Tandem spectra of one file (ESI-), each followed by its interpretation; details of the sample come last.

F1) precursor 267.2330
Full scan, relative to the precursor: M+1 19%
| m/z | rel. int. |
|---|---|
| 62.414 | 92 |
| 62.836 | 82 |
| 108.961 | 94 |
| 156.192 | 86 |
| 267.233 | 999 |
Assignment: Best ion formula, uncertain: C17H31O2-. This scan alone may not settle the call. RT 16.6 min. CE 77.

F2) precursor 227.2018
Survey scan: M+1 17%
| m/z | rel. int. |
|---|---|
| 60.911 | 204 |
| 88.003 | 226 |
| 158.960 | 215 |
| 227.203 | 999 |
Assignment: Best ion formula, uncertain: C14H27O2-. RT 16.6 min. CE 77.

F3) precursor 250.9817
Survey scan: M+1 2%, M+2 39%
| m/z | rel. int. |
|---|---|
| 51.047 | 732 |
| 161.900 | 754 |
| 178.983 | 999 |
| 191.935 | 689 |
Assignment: Reads as inorganic or metal-containing ion. Confidence 0.65. RT 17.1 min. CE 77.

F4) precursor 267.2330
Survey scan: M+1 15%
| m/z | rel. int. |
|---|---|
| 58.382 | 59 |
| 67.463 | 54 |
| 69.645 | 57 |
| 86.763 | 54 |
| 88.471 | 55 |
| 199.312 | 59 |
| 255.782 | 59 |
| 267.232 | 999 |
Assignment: Best ion formula, uncertain: C17H31O2-. This scan alone may not settle the call. RT 17.3 min. CE 77.

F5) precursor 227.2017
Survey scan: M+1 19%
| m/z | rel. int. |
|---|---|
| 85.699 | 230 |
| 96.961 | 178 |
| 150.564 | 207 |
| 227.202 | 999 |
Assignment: Best ion formula, uncertain: C14H27O2-. This scan alone may not settle the call. RT 17.3 min. CE 77.

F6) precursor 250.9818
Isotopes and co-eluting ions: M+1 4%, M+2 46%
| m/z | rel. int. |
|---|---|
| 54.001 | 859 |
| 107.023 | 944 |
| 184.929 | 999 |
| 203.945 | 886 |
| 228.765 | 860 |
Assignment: Reads as inorganic or metal-containing ion. Confidence 0.65. RT 17.7 min. CE 77.

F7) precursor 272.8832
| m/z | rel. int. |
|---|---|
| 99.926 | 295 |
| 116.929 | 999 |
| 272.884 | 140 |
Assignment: Reads as inorganic or metal-containing ion. This scan alone may not settle the call. Confidence 0.78. RT 17.7 min. CE 77.

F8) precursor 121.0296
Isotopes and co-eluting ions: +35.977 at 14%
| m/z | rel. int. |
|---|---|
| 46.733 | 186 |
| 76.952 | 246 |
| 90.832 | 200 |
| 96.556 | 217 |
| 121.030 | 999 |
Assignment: Composition C7H5O2-; not identified further. This scan alone may not settle the call. RT 17.8 min. CE 77.

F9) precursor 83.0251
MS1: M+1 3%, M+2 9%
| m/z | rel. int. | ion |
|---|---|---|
| 41.015 | 379 |  |
| 45.367 | 48 |  |
| 62.419 | 48 |  |
| 62.659 | 59 |  |
| 68.002 | 67 | C2N2O-• |
| 83.025 | 999 | C3H3N2O- precursor |
Assignment: Ion C3H3N2O-, likely [M-H]- of C3H4N2O; structure open. Confidence 0.99. RT 17.9 min. CE 77.
Possible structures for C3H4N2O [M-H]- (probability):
N-cyanoacetamide, CC(=O)NC#N, p=39%
other, p=61%

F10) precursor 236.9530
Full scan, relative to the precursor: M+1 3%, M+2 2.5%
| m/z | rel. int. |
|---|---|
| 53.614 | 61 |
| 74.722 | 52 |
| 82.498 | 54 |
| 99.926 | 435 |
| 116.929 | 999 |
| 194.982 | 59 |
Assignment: Reads as inorganic or metal-containing ion. This scan alone may not settle the call. Confidence 0.78. RT 18.0 min. CE 77.

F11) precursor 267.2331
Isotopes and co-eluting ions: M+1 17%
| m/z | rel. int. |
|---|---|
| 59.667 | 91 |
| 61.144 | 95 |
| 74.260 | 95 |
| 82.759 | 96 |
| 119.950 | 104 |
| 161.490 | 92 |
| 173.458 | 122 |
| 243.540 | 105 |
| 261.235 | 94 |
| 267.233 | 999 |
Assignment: Best ion formula, uncertain: C17H31O2-. This scan alone may not settle the call. RT 18.0 min. CE 77.

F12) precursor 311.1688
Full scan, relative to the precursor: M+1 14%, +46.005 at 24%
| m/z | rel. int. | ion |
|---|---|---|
| 67.683 | 58 |  |
| 79.958 | 276 |  |
| 183.013 | 224 | C8H7O3S- (C9H20 lost) |
| 311.169 | 999 | C17H27O3S- precursor |
Assignment: [M-H]- of C17H28O3S; probably C11-LAS, CCCCCCC(CCCC)c1ccc(S(=O)(=O)O)cc1 or a near isomer. This scan alone may not settle the call. Confidence 0.77. RT 18.4 min. CE 77.
Possible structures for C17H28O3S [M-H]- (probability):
C11-LAS, CCCCCCC(CCCC)c1ccc(S(=O)(=O)O)cc1, p=14%
4-undecylbenzenesulfonic acid, CCCCCCCCCCCc1ccc(S(=O)(=O)O)cc1, p=6%
4-undecan-2-ylbenzenesulfonic acid, CCCCCCCCCC(C)c1ccc(S(=O)(=O)O)cc1, p=5%
4-undecan-3-ylbenzenesulfonic acid, CCCCCCCCC(CC)c1ccc(S(=O)(=O)O)cc1, p=4%
2-undecan-4-ylbenzenesulfonic acid, CCCCCCCC(CCC)c1ccccc1S(=O)(=O)O, p=4%
other, p=67%

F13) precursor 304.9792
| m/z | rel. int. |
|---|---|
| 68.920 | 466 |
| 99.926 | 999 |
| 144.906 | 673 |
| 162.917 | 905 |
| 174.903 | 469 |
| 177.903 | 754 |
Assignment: Reads as inorganic or metal-containing ion. Confidence 0.80. RT 18.5 min. CE 77.

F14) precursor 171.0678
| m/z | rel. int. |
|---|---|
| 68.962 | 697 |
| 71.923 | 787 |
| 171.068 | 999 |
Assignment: Composition C9H7N4-; not identified further. This scan alone may not settle the call. The spectrum may be mixed. RT 18.6 min. CE 77.

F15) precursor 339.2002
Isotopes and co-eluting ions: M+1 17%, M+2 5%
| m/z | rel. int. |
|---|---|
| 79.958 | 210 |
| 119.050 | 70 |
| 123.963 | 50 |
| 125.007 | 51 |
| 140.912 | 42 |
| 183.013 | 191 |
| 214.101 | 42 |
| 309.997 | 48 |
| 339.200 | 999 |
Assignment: Probably not a sample metabolite as such: calcium adduct ion, CaC13H35N2O3S-. Confidence 0.50. RT 18.8 min. CE 77.

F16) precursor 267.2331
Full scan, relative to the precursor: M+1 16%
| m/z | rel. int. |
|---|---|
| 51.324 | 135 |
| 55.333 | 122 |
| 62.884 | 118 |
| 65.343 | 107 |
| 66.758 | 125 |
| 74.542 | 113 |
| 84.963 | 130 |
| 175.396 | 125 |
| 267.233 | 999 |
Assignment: Best ion formula, uncertain: C17H31O2-. This scan alone may not settle the call. RT 18.8 min. CE 77.

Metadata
Species: Escherichia coli
Mass spectrometer: Thermo Orbitrap Exploris 240
Preparation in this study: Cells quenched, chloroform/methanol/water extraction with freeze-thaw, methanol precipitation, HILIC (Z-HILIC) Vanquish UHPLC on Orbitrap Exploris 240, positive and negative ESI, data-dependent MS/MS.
Sample metadata: dose: 4x MIC; material: bacterial cell pellet; strain: clinical isolate; time: 2 h
Data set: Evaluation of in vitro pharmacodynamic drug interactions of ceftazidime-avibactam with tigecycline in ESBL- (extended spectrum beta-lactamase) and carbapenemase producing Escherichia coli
